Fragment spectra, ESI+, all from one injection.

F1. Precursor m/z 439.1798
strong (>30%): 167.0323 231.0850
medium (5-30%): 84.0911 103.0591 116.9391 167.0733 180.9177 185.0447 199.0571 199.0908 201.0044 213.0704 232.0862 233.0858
Formula candidates: C23H27N4O3S+ 0.18. Observed at 19 s.

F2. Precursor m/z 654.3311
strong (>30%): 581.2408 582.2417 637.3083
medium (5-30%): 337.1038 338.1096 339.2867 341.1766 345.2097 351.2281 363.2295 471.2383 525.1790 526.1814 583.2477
Losses from the precursor: NH3 to 637.3083. Best ion formula, uncertain: C33H54NO8P2+. This spectrum alone may not be enough to confirm it. Estimated probability 0.67. Observed at 482 s.

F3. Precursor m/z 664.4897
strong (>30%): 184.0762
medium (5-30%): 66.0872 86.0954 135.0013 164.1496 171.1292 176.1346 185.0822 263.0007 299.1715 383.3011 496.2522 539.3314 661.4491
Likely the lipid PC 27:0 (C35H70NO8P, [M+H]+). Observed at 526 s.

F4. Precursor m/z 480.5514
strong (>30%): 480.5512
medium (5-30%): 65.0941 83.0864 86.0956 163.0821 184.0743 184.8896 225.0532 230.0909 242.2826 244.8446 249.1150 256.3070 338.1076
Small ions: 86.0956 C5H12N+, 83.0864 C6H11+. Observed at 563 s.

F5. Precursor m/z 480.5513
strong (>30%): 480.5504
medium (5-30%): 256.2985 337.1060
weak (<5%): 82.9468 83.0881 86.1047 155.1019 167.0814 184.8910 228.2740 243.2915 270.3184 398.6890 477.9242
Best ion formula, uncertain: C33H70N+. Observed at 570 s.

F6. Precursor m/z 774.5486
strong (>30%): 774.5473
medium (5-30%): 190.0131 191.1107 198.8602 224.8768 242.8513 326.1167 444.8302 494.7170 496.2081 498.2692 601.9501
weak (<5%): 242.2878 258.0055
Best ion formula, uncertain: C43H77NNaO9+. This ion alone may not settle the call. Observed at 583 s.

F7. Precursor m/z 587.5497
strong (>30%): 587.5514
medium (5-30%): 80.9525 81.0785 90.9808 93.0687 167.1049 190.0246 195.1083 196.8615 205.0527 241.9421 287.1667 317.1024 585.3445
Best ion formula, uncertain: C36H72N2NaO2+. This ion alone may not settle the call. Observed at 625 s.

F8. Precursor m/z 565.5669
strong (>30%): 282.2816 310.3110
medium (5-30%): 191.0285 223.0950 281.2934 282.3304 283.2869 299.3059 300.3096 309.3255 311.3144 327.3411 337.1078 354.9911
Best ion formula, uncertain: C36H73N2O2+. Estimated probability 0.60. Observed at 629 s.
Structure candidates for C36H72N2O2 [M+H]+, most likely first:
- N-[2-(hexadecanoylamino)ethyl]octadecanamide, CCCCCCCCCCCCCCCCCC(=O)NCCNC(=O)CCCCCCCCCCCCCCC 20%
- N-[4-(hexadecanoylamino)butyl]hexadecanamide, CCCCCCCCCCCCCCCC(=O)NCCCCNC(=O)CCCCCCCCCCCCCCC 7%
- other 73%

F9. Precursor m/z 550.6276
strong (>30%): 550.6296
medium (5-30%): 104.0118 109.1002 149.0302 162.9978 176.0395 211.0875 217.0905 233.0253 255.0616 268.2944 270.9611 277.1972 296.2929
Best ion formula, uncertain: C38H80N+. Some main peaks are unassigned, so the spectrum may be mixed. Observed at 683 s.

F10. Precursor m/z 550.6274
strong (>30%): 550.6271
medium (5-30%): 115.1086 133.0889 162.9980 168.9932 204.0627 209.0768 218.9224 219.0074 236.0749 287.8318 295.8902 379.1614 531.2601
Best ion formula, uncertain: C38H80N+. This scan alone may not settle the call. Observed at 684 s.

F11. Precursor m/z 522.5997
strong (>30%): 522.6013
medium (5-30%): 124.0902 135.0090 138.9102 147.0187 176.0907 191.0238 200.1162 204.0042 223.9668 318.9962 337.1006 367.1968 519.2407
Best ion formula, uncertain: C36H76N+. This scan alone may not settle the call. Some main peaks are unassigned, so the spectrum may be mixed. Observed at 731 s.

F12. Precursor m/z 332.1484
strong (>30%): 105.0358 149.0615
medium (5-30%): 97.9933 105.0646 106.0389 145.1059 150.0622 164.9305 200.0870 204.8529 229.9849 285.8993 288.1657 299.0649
Best ion formula, uncertain: C18H22NO5+. Some main peaks are unassigned, so the spectrum may be mixed. Observed at 824 s.

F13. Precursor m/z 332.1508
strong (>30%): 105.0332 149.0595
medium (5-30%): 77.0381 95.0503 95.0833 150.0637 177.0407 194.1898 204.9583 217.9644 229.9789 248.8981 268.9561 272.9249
Best ion formula, uncertain: C18H22NO5+. Estimated probability 0.79. Observed at 834 s.
Structure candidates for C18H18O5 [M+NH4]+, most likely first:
- Diethylene glycol dibenzoate, O=C(OCCOCCOC(=O)c1ccccc1)c1ccccc1 30%
- other 70%

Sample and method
Species: Porites
MS platform: maXis
Study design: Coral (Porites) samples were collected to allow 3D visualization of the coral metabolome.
Run details: material: coral tissue
Study: 3D Coral Metabolomics
Keywords: coral
